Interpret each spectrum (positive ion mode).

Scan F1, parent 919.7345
81.070=17.1 C6H9+
83.086=3.8 C6H11+
95.086=8.2 C7H11+
109.101=4.6 C8H13+
119.086=1.7 C9H11+
121.101=3.7 C9H13+
169.882=2.0
317.209=3.9 C18H30NaO3+
319.225=19.4 C18H32NaO3+
321.244=3.8 C20H33O3+
358.340=2.5
575.199=2.4
604.537=2.6
637.481=12.2
639.499=19.9
919.735=100.0 C57H100NaO7+ precursor
Call: Best ion formula, uncertain: C57H100NaO7+. Observed at 20.7 min.

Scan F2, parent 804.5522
79.054=2.9
81.070=15.3 C6H9+
86.097=40.0 C5H12N+
95.086=13.0 C7H11+
109.101=5.7 C8H13+
119.086=2.5
146.982=100.0 C2H5NaO4P+
275.270=2.6
599.501=10.3
621.486=59.2
666.918=3.2
745.478=33.8 C41H71NaO8P+ loss of C3H9N
763.821=3.6
784.545=3.2
804.551=33.7 C44H80NNaO8P+ precursor
Call: A weak lead: PC 36:4, C44H80NO8P, [M+Na]+. Estimated probability 0.58. Observed at 20.7 min.

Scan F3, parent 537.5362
254.249=1.1
281.295=32.3 C18H37N2+
282.279=100.0 C18H36NO+
299.306=22.8 C18H39N2O+
519.528=1.1
537.536=8.8 C34H69N2O2+ precursor
Call: [M+H]+ of C34H68N2O2; a weak lead is N-[2-(hexadecanoylamino)ethyl]hexadecanamide, CCCCCCCCCCCCCCCC(=O)NCCNC(=O)CCCCCCCCCCCCCCC or something close to it. Estimated probability 0.58. Observed at 20.8 min.
Structure candidates for C34H68N2O2 [M+H]+, most likely first: N-[2-(hexadecanoylamino)ethyl]hexadecanamide, CCCCCCCCCCCCCCCC(=O)NCCNC(=O)CCCCCCCCCCCCCCC: 0.58; 2-hexyl-N-[2-(2-hexyldecanoylamino)ethyl]decanamide, CCCCCCCCC(CCCCCC)C(=O)NCCNC(=O)C(CCCCCC)CCCCCCCC: 0.04; something else: 0.38

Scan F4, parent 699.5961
77.006=6.3 C2H5OS+
83.086=5.4 C6H11+
85.102=24.5 C6H13+
89.006=3.4
91.971=2.5
94.985=2.4
97.101=9.8 C7H13+
105.001=100.0 C3H5O2S+
111.117=6.3 C8H15+
113.132=2.9
123.011=11.7 C3H7O3S+
176.792=2.5
237.093=2.6
321.331=3.0
429.305=4.4 C24H45O4S+
440.044=2.7
Call: Best ion formula, uncertain: C42H83O5S+. Estimated probability 0.58. Observed at 20.8 min.
Structure candidates for C42H82O5S [M+H]+, most likely first: octadecyl 3-(3-octadecoxy-3-oxopropyl)sulfinylpropanoate, CCCCCCCCCCCCCCCCCCOC(=O)CCS(=O)CCC(=O)OCCCCCCCCCCCCCCCCCC: 0.23; CC(C)CCCCCCCCCCCCCCCOC(=O)CC[S+]([O-])CCC(=O)OCCCCCCCCCCCCCCCC(C)C (in silico): 0.03; something else: 0.74

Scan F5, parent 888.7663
79.055=23.9 C6H7+
81.070=87.5 C6H9+
83.086=34.2 C6H11+
85.101=10.4 C6H13+
91.054=11.1 C7H7+
93.070=35.1 C7H9+
95.086=97.6 C7H11+
97.101=27.9 C7H13+
105.070=9.5 C8H9+
107.086=19.1 C8H11+
109.101=58.3 C8H13+
111.117=10.1 C8H15+
119.086=16.9 C9H11+
121.101=33.0 C9H13+
123.117=25.5 C9H15+
133.101=18.7 C10H13+
135.117=31.2 C10H15+
137.132=12.5 C10H17+
147.117=19.2 C11H15+
149.133=13.8 C11H17+
161.133=12.2 C12H17+
163.148=15.1 C12H19+
179.143=13.1 C12H19O+
207.212=5.9 C15H27+
217.195=11.6 C16H25+
261.222=11.3 C18H29O+
277.217=15.8 C18H29O2+
279.232=13.8 C18H31O2+
573.485=17.8
575.504=80.4 C37H67O4+
577.520=14.1 C37H69O4+
589.484=73.7 C37H65O5+
591.499=100.0 C37H67O5+
599.501=12.3 C39H67O4+
601.520=80.8 C39H69O4+
615.500=57.5 C39H67O5+
Call: Best ion formula, uncertain: C55H102NO7+. Observed at 20.8 min.

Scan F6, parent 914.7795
79.054=20.6 C6H7+
81.070=80.9 C6H9+
83.086=24.5 C6H11+
91.054=5.7 C7H7+
93.070=32.2 C7H9+
95.086=90.7 C7H11+
97.101=26.9 C7H13+
99.081=6.0 C6H11O+
105.070=12.5 C8H9+
107.086=24.6 C8H11+
109.101=41.3 C8H13+
111.117=6.8 C8H15+
113.096=5.2 C7H13O+
119.086=18.0 C9H11+
121.101=37.4 C9H13+
123.117=21.3 C9H15+
133.102=17.7 C10H13+
135.117=29.3 C10H15+
147.117=17.0 C11H15+
149.133=16.0 C11H17+
161.133=12.6 C12H17+
163.148=12.3 C12H19+
175.148=6.2 C13H19+
243.211=5.8 C18H27+
261.222=13.8 C18H29O+
263.237=5.5 C18H31O+
279.232=19.6 C18H31O2+
337.274=11.1 C21H37O3+
597.485=4.5 C39H65O4+
599.505=43.3 C39H67O4+
601.519=100.0 C39H69O4+
603.532=5.9 C39H71O4+
615.500=81.5 C39H67O5+
617.515=76.9 C39H69O5+
680.975=4.4
879.748=6.5 C57H99O6+ loss of H2O + NH3
Call: Best ion formula, uncertain: C57H104NO7+. Observed at 20.8 min.

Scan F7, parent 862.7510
79.055=4.3 C6H7+
81.070=51.0 C6H9+
83.086=20.3 C6H11+
85.101=7.3 C6H13+
93.070=15.0 C7H9+
95.086=53.6 C7H11+
97.101=19.1 C7H13+
98.035=4.0
107.086=7.5 C8H11+
109.101=38.6 C8H13+
121.101=17.9 C9H13+
123.116=25.7 C9H15+
133.101=6.3 C10H13+
135.117=14.8 C10H15+
161.133=5.3 C12H17+
176.812=4.0
179.143=3.8
189.163=4.0
207.210=5.1 C15H27+
217.195=4.6 C16H25+
235.205=3.6
277.217=6.8 C18H29O2+
357.378=4.0
494.517=4.0
551.504=5.5 C35H67O4+
563.468=14.9 C35H63O5+
565.481=34.6 C35H65O5+
575.503=63.4 C37H67O4+
589.483=100.0 C37H65O5+
603.539=5.6
617.210=4.3
Call: C53H100NO7+; most likely C53H96O7 as [M+NH4]+. No structure assigned. Estimated probability 0.95. Observed at 20.8 min.

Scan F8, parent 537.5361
254.248=1.3
281.295=30.9 C18H37N2+
282.279=100.0 C18H36NO+
299.306=20.9 C18H39N2O+
310.310=1.6
537.535=6.5 C34H69N2O2+ precursor
Call: [M+H]+ of C34H68N2O2; a weak lead is N-[2-(hexadecanoylamino)ethyl]hexadecanamide, CCCCCCCCCCCCCCCC(=O)NCCNC(=O)CCCCCCCCCCCCCCC or something close to it. Estimated probability 0.58. Observed at 20.8 min.
Structure candidates for C34H68N2O2 [M+H]+, most likely first: N-[2-(hexadecanoylamino)ethyl]hexadecanamide, CCCCCCCCCCCCCCCC(=O)NCCNC(=O)CCCCCCCCCCCCCCC: 0.58; 2-hexyl-N-[2-(2-hexyldecanoylamino)ethyl]decanamide, CCCCCCCCC(CCCCCC)C(=O)NCCNC(=O)C(CCCCCC)CCCCCCCC: 0.04; something else: 0.38

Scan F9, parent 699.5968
77.006=5.2 C2H5OS+
83.086=5.1 C6H11+
85.101=20.2 C6H13+
89.006=3.2
90.019=2.3
91.915=3.2
97.101=11.6 C7H13+
105.001=100.0 C3H5O2S+
111.117=9.7 C8H15+
123.011=4.9 C3H7O3S+
125.132=2.5
145.146=2.3
217.095=2.2
217.883=2.4
409.310=2.5
429.304=3.9
Call: Best ion formula, uncertain: C42H83O5S+. Estimated probability 0.58. Observed at 20.9 min.
Structure candidates for C42H82O5S [M+H]+, most likely first: octadecyl 3-(3-octadecoxy-3-oxopropyl)sulfinylpropanoate, CCCCCCCCCCCCCCCCCCOC(=O)CCS(=O)CCC(=O)OCCCCCCCCCCCCCCCCCC: 0.23; CC(C)CCCCCCCCCCCCCCCOC(=O)CC[S+]([O-])CCC(=O)OCCCCCCCCCCCCCCCC(C)C (in silico): 0.03; something else: 0.74

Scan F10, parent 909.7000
81.070=73.2 C6H9+
95.086=100.0 C7H11+
109.101=17.3 C8H13+
121.101=23.4 C9H13+
132.156=13.5
159.071=14.1
161.998=14.0
280.309=16.1
309.203=34.2
578.528=26.4
602.377=15.8
629.467=26.9
709.842=16.7
Call: Best ion formula, uncertain: C55H98KO7+. Observed at 20.9 min.

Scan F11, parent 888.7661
79.054=20.2 C6H7+
81.070=88.6 C6H9+
83.086=30.9 C6H11+
85.101=9.0 C6H13+
91.054=13.4 C7H7+
93.070=22.2 C7H9+
95.086=98.3 C7H11+
97.101=21.6 C7H13+
105.070=10.3 C8H9+
107.086=15.4 C8H11+
109.101=49.5 C8H13+
111.117=11.0 C8H15+
119.086=15.2 C9H11+
121.101=39.3 C9H13+
123.117=24.5 C9H15+
133.101=14.2 C10H13+
135.117=33.5 C10H15+
137.132=10.6 C10H17+
147.117=14.6 C11H15+
149.133=18.7 C11H17+
153.128=8.1 C10H17O+
161.132=14.9 C12H17+
175.148=8.9 C13H19+
179.143=10.9 C12H19O+
217.196=13.1 C16H25+
235.206=9.8 C16H27O+
261.222=12.2 C18H29O+
277.217=17.0 C18H29O2+
573.485=10.7
575.504=67.2 C37H67O4+
577.517=12.0 C37H69O4+
589.484=71.7 C37H65O5+
591.499=100.0 C37H67O5+
599.505=8.5 C39H67O4+
601.520=73.9 C39H69O4+
615.500=55.6 C39H67O5+
Call: Best ion formula, uncertain: C55H102NO7+. Observed at 20.9 min.

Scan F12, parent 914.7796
79.055=25.4 C6H7+
81.070=81.2 C6H9+
83.086=25.6 C6H11+
91.054=11.4 C7H7+
93.070=40.3 C7H9+
95.086=74.2 C7H11+
97.065=5.8 C6H9O+
97.101=22.0 C7H13+
105.070=11.8 C8H9+
107.086=24.2 C8H11+
109.101=43.4 C8H13+
111.081=4.6 C7H11O+
119.086=11.7 C9H11+
121.101=34.0 C9H13+
123.117=11.4 C9H15+
133.101=14.6 C10H13+
135.117=38.3 C10H15+
137.133=6.0 C10H17+
147.117=16.3 C11H15+
149.133=12.4 C11H17+
161.133=11.8 C12H17+
163.148=14.6 C12H19+
175.148=11.9 C13H19+
179.144=4.4 C12H19O+
243.211=5.0 C18H27+
261.221=10.9 C18H29O+
265.251=5.5
277.216=5.0 C18H29O2+
279.233=18.7 C18H31O2+
597.488=5.1 C39H65O4+
599.505=35.3 C39H67O4+
601.519=100.0 C39H69O4+
603.536=10.5 C39H71O4+
615.498=63.9 C39H67O5+
617.514=72.4 C39H69O5+
879.727=5.2
Call: Best ion formula, uncertain: C57H104NO7+. Observed at 20.9 min.

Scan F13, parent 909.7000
76.888=15.1
79.054=20.6 C6H7+
79.933=16.8
81.070=30.0 C6H9+
93.070=23.7 C7H9+
95.086=100.0 C7H11+
109.102=18.8 C8H13+
166.139=18.7
309.204=40.1
340.084=19.7
350.729=17.9
577.520=28.0 C37H69O4+
578.523=63.9
601.524=22.7
Call: Best ion formula, uncertain: C55H98KO7+. Observed at 20.9 min.

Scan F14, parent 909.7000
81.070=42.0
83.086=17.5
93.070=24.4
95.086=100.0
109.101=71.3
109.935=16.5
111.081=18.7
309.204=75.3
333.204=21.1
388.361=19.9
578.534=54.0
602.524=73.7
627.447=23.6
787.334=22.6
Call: Best ion formula, uncertain: C55H98KO7+. Another ion of the same compound would help confirm this. Observed at 20.9 min.

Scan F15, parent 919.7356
79.054=2.2 C6H7+
81.070=8.5 C6H9+
83.086=2.3 C6H11+
91.054=1.8 C7H7+
93.070=2.7 C7H9+
95.086=7.3 C7H11+
97.101=1.5 C7H13+
107.086=1.7 C8H11+
109.101=2.6 C8H13+
135.118=3.4 C10H15+
234.038=1.5
317.209=3.5 C18H30NaO3+
319.225=17.7 C18H32NaO3+
338.891=1.7
563.586=1.7
637.480=11.3 C39H66NaO5+
639.501=11.7 C41H67O5+
919.736=100.0 C57H100NaO7+ precursor
Call: Best ion formula, uncertain: C57H100NaO7+. Observed at 20.9 min.

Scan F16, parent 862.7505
79.055=7.4 C6H7+
81.070=49.4 C6H9+
83.086=18.1 C6H11+
85.101=5.0 C6H13+
91.054=6.4 C7H7+
93.070=4.0
95.086=63.3 C7H11+
97.102=13.4 C7H13+
105.070=4.0
107.085=5.0 C8H11+
109.101=35.3 C8H13+
111.117=6.2 C8H15+
121.101=7.5 C9H13+
123.117=20.3 C9H15+
133.101=4.5 C10H13+
135.117=16.8 C10H15+
137.132=3.5
149.133=6.0 C11H17+
151.112=4.3 C10H15O+
161.133=7.6 C12H17+
179.143=6.5 C12H19O+
207.211=3.8
277.216=7.9 C18H29O2+
387.905=3.7
455.388=3.3
551.498=5.9
563.470=16.1 C35H63O5+
565.479=21.0
575.503=69.1 C37H67O4+
589.394=5.7
589.483=100.0 C37H65O5+
591.335=3.9
627.335=4.3
Call: C53H100NO7+; most likely C53H96O7 as [M+NH4]+. No structure assigned. Class: Glycerolipids. Estimated probability 0.94. Observed at 20.9 min.

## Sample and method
Source: Serratia plymuthica
Instrument: Q-Exactive
Preparation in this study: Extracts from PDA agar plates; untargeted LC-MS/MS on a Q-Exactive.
Treatment: monoculture
Medium: PDA agar
Dataset: Fusarium - Serratia Interaction
Tags: Fusarium, Serratia, Microbial Interaction, Non-targted Metabolomics
Accession: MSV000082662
